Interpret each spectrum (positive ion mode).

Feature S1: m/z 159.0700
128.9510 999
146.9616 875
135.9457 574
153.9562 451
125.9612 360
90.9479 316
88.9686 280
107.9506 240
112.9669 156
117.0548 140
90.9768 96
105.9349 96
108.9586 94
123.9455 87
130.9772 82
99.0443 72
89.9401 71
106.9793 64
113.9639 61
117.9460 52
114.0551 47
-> Likely inorganic or metal-containing ion. A better scan would help confirm this. (p = 0.78). It comes off at 0.5 min.

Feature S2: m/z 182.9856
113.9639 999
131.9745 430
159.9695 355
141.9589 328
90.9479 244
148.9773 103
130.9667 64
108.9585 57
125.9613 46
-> Likely iron adduct ion: FeC5H7N2O2+. (p = 0.91). It comes off at 0.5 min.

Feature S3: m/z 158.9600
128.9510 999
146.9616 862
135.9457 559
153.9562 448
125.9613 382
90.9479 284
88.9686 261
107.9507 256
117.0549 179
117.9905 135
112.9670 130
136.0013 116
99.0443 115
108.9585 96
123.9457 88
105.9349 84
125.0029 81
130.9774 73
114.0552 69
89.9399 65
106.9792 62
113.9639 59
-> Likely inorganic or metal-containing ion. (p = 0.80). It comes off at 0.5 min.

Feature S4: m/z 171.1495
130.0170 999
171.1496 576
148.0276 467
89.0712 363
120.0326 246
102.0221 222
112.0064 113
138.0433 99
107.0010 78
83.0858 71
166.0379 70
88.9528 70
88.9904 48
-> Composition C9H19N2O+; not identified further. A better scan would help confirm this. Much of the strong signal is not assigned to this ion. It comes off at 0.5 min.

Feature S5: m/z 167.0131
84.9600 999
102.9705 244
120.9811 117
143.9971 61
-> Likely inorganic or metal-containing ion. (p = 0.80). It comes off at 0.5 min.

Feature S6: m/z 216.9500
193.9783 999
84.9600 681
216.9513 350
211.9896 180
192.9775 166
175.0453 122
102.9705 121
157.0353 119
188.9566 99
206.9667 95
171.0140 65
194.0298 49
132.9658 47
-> Likely inorganic or metal-containing ion. (p = 0.80). It comes off at 0.5 min.

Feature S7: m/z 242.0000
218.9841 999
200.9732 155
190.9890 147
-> Likely inorganic or metal-containing ion. (p = 0.80). It comes off at 0.6 min.

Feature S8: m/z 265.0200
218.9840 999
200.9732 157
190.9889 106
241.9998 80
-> Likely inorganic or metal-containing ion. (p = 0.80). It comes off at 0.6 min.

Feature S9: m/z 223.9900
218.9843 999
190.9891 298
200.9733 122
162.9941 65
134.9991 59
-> Likely metal adduct ion. (p = 0.58). It comes off at 0.6 min.

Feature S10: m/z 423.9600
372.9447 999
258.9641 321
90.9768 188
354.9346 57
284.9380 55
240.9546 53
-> Likely inorganic or metal-containing ion. (p = 0.80). It comes off at 0.6 min.

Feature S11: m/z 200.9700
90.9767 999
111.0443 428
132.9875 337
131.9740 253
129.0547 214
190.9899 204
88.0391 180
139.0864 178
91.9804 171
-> Likely inorganic or metal-containing ion. A better scan would help confirm this. (p = 0.78). It comes off at 0.6 min.

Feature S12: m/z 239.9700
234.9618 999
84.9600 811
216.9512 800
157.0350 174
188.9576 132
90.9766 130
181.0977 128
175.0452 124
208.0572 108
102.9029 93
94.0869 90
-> Likely inorganic or metal-containing ion. (p = 0.80). It comes off at 0.6 min.

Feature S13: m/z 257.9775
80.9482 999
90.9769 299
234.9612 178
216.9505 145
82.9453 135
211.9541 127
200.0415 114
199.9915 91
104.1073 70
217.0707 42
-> Likely inorganic or metal-containing ion. (p = 0.80). It comes off at 0.6 min.

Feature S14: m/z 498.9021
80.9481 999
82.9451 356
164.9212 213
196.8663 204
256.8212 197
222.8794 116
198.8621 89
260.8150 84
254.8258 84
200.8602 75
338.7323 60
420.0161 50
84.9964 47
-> Likely inorganic or metal-containing ion. (p = 0.80). It comes off at 0.6 min.

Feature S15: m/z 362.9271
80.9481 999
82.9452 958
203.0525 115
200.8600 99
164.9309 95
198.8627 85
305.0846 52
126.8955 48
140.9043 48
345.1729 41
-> Likely inorganic or metal-containing ion. (p = 0.80). It comes off at 0.6 min.

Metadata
Source given for the study: environmental samples
Acquired on: Q Exactive
This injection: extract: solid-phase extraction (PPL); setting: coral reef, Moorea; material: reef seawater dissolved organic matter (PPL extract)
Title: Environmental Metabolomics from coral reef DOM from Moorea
